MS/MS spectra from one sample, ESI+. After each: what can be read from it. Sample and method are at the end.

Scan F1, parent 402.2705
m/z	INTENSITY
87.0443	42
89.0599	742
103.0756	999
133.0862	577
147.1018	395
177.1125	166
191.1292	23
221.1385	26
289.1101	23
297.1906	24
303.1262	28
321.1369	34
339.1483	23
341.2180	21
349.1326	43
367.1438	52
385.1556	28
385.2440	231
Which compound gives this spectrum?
[M+NH4]+ of C17H36O9; a weak lead is COCCOCCOCCOCCOCCOCCOCCOCCO or something close to it. Observed at 4.2 min.
Fragment ions: 87.0443: C4H7O2+; 89.0599: C4H9O2+; 103.0756: C5H11O2+; 133.0862: C6H13O3+; 147.1018: C7H15O3+; 177.1125: C8H17O4+; 385.2440: C17H37O9+ (NH3 lost)
Ranked candidates for C17H36O9 [M+NH4]+: COCCOCCOCCOCCOCCOCCOCCOCCO 35%; not listed 65%

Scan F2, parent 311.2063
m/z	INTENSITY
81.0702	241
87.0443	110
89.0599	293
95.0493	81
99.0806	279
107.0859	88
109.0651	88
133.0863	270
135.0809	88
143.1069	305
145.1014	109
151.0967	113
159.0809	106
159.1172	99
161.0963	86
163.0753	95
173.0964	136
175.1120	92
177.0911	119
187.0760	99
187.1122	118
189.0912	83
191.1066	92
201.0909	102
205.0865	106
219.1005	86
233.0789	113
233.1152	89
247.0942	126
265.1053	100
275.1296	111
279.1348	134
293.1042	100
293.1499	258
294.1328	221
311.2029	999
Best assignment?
By mass alone: 135.0809 C9H11O+, 133.0863 C6H13O3+, 109.0651 C7H9O+, 107.0859 C8H11+, 99.0806 C6H11O+, 95.0493 C6H7O+, 89.0599 C4H9O2+, 87.0443 C4H7O2+, 81.0702 C6H9+. Observed at 4.1 min.

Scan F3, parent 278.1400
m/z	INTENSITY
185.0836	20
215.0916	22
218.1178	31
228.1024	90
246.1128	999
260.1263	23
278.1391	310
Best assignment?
Ion C15H20NO4+, likely [M+H]+ of C15H19NO4; structure open. Observed at 4.1 min.
Fragment ions: 228.1024: C14H14NO2+ (CH6O2 lost); 246.1128: C14H16NO3+ (CH4O lost); 278.1391: C15H20NO4+ precursor

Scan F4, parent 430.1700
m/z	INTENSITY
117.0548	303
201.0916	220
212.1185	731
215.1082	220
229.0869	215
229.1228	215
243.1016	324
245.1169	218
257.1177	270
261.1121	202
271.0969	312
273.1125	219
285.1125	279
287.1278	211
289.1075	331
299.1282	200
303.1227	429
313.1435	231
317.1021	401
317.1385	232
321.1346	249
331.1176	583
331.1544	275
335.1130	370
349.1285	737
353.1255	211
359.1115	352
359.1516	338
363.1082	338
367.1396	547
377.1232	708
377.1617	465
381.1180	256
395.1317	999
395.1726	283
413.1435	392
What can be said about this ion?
Ion C19H28NO10+, likely [M+NH4]+ of C19H24O10; structure open. Observed at 4.1 min.
Fragment ions: 117.0548: C5H9O3+; 201.0916: C13H13O2+; 229.0869: C14H13O3+; 229.1228: C15H17O2+; 245.1169: C15H17O3+; 257.1177: C16H17O3+; 261.1121: C15H17O4+; 271.0969: C16H15O4+; 273.1125: C16H17O4+; 285.1125: C17H17O4+; 287.1278: C17H19O4+; 289.1075: C16H17O5+; 299.1282: C18H19O4+; 303.1227: C17H19O5+; 317.1021: C17H17O6+; 317.1385: C18H21O5+; 321.1346: C17H21O6+; 331.1176: C18H19O6+ (CH9NO4 lost); 335.1130: C17H19O7+ (C2H9NO3 lost); 349.1285: C18H21O7+ (CH7NO3 lost); 363.1082: C18H19O8+ (CH9NO2 lost); 367.1396: C18H23O8+ (CH5NO2 lost); 377.1232: C19H21O8+ (2 H2O + NH3 lost); 381.1180: C18H21O9+ (CH7NO lost); 413.1435: C19H25O10+ (NH3 lost)

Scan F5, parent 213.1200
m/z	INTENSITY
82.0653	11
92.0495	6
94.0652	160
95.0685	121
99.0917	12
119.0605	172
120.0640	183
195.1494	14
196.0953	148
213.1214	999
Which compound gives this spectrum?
By mass alone: 99.0917 C5H11N2+. Observed at 4.1 min.

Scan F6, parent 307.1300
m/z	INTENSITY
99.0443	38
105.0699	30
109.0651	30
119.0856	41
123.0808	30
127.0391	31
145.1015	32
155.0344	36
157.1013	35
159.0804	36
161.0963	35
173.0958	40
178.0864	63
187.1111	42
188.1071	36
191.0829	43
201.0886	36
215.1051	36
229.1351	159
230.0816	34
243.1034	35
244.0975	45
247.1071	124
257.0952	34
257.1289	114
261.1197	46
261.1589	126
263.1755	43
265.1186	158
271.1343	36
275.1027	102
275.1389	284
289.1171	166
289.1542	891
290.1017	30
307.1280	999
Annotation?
Ion formula probably C15H19N2O5+. Observed at 4.2 min.

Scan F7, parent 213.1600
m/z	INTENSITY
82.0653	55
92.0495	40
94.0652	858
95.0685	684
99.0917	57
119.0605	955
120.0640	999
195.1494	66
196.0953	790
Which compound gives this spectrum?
Composition C11H21N2O2+; not identified further. A better scan would help confirm this. Observed at 4.1 min.

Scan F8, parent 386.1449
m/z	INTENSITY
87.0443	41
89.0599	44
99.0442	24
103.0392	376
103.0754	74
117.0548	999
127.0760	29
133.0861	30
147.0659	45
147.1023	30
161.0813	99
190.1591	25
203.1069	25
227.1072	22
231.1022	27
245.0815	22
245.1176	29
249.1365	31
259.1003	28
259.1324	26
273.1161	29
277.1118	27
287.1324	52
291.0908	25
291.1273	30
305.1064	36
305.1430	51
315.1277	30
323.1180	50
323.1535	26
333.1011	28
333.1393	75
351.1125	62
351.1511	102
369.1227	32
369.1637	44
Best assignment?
Ion C17H24NO9+, likely [M+NH4]+ of C17H20O9; structure open. Observed at 4.2 min.
Fragment ions: 87.0443: C4H7O2+; 89.0599: C4H9O2+; 103.0392: C4H7O3+; 103.0754: C5H11O2+; 117.0548: C5H9O3+; 147.0659: C6H11O4+; 161.0813: C7H13O4+

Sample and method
Source given for the study: environmental samples
Acquired on: Q Exactive
Study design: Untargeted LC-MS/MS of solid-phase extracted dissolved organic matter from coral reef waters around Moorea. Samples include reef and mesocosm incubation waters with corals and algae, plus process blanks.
Sample: extract: solid-phase extraction (PPL); setting: coral reef, Moorea; material: reef seawater dissolved organic matter (PPL extract)
Title: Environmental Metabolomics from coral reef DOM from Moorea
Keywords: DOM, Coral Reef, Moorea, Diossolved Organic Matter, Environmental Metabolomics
